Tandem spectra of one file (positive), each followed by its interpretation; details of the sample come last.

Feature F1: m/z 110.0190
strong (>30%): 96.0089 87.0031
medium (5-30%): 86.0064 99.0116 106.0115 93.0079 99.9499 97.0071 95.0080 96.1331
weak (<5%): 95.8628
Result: Probably not a sample metabolite as such: magnesium adduct ion, MgC2H7O2Na+. A better scan would help confirm this. (p = 0.80). Elutes at 683 s.

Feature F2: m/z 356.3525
strong (>30%): 338.3411 [C22H44NO+]
medium (5-30%): 321.3130 [C22H41O+] 339.3401 97.1010 [C7H13+] 282.2774 [C18H36NO+] 184.1693 [C11H22NO+] 95.0853 [C7H11+] 310.3120 [C20H40NO+] 354.3427 83.0831 128.1056 303.3045 [C22H39+] 147.1187 156.1339 81.0664 319.3800 322.3184 198.1856 [C12H24NO+] 249.2267 338.4108 99.0810 [C6H11O+] 137.1303 265.2556 300.2613 179.1465 268.2631 [C17H34NO+] 111.1128 127.1494 149.1353 115.0919 319.2887 97.0612 339.0197 340.3518
weak (<5%): 85.1029 354.3026
Result: Likely formula C22H45NO2 ([M+H]+, ion C22H46NO2+). (p = 0.73). Elutes at 716 s.

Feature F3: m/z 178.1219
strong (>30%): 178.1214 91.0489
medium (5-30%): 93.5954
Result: Tentative composition C11H16NO+. A better scan would help confirm this. Elutes at 733 s.

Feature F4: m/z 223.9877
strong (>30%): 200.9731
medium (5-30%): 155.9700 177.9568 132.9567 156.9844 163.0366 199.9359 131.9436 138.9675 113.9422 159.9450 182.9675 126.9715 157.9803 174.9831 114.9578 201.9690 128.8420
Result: Reads as inorganic or metal-containing ion. A better scan would help confirm this. (p = 0.74). Elutes at 736 s.

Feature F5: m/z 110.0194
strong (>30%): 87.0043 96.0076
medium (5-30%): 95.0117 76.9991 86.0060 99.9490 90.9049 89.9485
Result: Probably not a sample metabolite as such: magnesium adduct ion, MgC2H4N3O+. A better scan would help confirm this. (p = 0.90). Elutes at 756 s.

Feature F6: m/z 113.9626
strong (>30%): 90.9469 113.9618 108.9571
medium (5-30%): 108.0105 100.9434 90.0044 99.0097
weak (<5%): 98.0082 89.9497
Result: Reads as inorganic or metal-containing ion. (p = 0.80). Elutes at 759 s.

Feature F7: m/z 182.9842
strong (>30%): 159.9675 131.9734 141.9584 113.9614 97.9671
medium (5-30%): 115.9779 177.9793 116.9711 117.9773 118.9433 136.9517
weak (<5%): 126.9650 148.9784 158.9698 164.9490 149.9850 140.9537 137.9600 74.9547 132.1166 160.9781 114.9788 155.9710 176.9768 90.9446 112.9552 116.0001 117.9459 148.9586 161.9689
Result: Reads as inorganic or metal-containing ion. (p = 0.80). Elutes at 759 s.

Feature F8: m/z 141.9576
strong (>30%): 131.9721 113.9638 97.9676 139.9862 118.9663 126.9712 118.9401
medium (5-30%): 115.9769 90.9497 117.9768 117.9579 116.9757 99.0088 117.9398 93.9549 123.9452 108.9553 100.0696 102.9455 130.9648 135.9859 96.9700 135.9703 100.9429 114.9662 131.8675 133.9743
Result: Reads as inorganic or metal-containing ion. (p = 0.80). Elutes at 762 s.

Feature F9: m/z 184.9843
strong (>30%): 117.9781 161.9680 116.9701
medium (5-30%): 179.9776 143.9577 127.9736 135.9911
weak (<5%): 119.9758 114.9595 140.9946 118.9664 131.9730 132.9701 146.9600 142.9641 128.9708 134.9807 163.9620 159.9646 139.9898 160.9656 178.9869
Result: Reads as inorganic or metal-containing ion. (p = 0.80). Elutes at 763 s.

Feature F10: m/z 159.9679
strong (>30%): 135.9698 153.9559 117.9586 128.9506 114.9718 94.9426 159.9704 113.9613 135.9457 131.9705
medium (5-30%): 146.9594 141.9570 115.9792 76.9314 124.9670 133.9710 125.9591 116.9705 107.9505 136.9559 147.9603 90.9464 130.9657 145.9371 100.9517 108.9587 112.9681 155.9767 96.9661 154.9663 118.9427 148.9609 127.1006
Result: Reads as inorganic or metal-containing ion. (p = 0.80). Elutes at 763 s.

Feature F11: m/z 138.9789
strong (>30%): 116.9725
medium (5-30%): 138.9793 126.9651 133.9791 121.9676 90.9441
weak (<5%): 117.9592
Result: Reads as inorganic or metal-containing ion. (p = 0.80). Elutes at 765 s.

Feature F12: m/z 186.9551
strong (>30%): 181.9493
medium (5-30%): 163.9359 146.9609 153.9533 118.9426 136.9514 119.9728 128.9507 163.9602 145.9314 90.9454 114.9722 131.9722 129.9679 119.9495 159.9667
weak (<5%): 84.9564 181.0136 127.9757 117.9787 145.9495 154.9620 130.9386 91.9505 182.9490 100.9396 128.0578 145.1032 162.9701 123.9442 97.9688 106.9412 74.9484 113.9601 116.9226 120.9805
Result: Reads as inorganic or metal-containing ion. (p = 0.80). Elutes at 772 s.

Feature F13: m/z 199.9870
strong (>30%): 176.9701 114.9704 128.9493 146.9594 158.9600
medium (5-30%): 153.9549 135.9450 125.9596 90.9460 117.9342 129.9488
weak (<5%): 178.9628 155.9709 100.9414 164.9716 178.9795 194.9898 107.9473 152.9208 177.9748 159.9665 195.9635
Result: Reads as inorganic or metal-containing ion. (p = 0.80). Elutes at 774 s.

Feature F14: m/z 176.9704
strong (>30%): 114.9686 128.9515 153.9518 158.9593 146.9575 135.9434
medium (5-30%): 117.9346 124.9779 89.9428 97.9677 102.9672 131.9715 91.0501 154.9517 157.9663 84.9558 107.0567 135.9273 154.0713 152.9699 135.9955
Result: Reads as inorganic or metal-containing ion. (p = 0.80). Elutes at 775 s.

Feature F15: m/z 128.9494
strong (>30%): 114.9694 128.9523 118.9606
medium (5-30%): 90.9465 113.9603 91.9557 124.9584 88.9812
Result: Reads as inorganic or metal-containing ion. (p = 0.80). Elutes at 776 s.

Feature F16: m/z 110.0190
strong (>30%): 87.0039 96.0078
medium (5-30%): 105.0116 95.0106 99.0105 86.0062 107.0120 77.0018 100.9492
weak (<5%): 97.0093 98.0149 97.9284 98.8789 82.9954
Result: Probably not a sample metabolite as such: magnesium adduct ion, MgC2H7O2Na+. A better scan would help confirm this. (p = 0.80). Elutes at 777 s.

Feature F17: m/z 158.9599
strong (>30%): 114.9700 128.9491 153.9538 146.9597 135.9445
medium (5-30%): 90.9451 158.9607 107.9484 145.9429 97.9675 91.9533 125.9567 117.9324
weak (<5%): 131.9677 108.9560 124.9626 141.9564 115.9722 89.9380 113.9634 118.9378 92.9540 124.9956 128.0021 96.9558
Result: Reads as inorganic or metal-containing ion. (p = 0.80). Elutes at 778 s.

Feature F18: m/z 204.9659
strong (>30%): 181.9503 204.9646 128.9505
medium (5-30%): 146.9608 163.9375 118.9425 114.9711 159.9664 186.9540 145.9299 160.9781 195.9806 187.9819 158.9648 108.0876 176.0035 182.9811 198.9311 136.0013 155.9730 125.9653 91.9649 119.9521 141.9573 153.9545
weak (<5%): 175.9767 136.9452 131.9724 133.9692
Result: Reads as inorganic or metal-containing ion. (p = 0.80). Elutes at 780 s.

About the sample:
MS platform: maXis
Sample: run type: blank
Data set: AMG 500 09202016
Tags: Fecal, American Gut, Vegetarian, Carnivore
